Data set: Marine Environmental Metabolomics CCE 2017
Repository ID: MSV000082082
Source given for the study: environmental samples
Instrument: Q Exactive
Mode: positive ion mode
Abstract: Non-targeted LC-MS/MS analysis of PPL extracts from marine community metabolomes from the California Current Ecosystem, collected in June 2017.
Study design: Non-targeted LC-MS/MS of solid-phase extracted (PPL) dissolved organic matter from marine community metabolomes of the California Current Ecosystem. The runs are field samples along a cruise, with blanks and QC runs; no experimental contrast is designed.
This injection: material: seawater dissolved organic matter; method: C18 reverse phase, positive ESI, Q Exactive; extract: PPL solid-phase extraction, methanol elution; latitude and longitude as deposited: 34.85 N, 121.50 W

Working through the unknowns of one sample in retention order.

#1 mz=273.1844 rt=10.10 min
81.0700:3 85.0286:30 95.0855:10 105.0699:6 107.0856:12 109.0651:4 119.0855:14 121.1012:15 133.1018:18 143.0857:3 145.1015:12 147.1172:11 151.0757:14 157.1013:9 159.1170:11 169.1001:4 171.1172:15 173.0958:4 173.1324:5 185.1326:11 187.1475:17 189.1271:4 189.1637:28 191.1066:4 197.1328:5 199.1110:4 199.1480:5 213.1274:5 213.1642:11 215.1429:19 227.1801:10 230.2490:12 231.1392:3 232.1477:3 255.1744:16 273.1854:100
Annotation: By mass alone: 173.1324 C13H17+, 171.1172 C13H15+, 159.1170 C12H15+, 151.0757 C9H11O2+, 147.1172 C11H15+, 143.0857 C11H11+, 121.1012 C9H13+, 119.0855 C9H11+, 109.0651 C7H9O+, 107.0856 C8H11+, 105.0699 C8H9+, 95.0855 C7H11+, 85.0286 C4H5O2+, 81.0700 C6H9+.

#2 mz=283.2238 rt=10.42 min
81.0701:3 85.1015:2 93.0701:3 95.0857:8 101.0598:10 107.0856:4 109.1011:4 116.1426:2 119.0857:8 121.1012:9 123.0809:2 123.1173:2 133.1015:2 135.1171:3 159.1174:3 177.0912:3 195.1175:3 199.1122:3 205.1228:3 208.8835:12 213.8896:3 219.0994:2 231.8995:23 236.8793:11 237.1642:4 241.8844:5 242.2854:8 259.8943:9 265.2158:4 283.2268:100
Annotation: By mass alone: 85.1015 C6H13+, 81.0701 C6H9+.

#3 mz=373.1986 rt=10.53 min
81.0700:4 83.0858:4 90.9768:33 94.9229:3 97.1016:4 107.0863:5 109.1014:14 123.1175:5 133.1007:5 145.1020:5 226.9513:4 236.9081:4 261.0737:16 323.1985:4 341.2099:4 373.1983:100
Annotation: By mass alone: 109.1014 C8H13+, 97.1016 C7H13+, 83.0858 C6H11+, 81.0700 C6H9+.

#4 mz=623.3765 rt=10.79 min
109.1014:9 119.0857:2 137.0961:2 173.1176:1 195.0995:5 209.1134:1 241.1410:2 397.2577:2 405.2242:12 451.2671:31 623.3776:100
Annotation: By mass alone: 137.0961 C9H13O+, 109.1014 C8H13+.

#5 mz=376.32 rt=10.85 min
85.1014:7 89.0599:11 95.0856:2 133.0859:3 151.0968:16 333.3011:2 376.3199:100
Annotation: By mass alone: 151.0968 C6H15O4+, 133.0859 C6H13O3+, 95.0856 C7H11+, 89.0599 C4H9O2+, 85.1014 C6H13+. Possible markers: 133.0859 (polyethylene glycol unit), 89.0599 (polyethylene glycol unit).
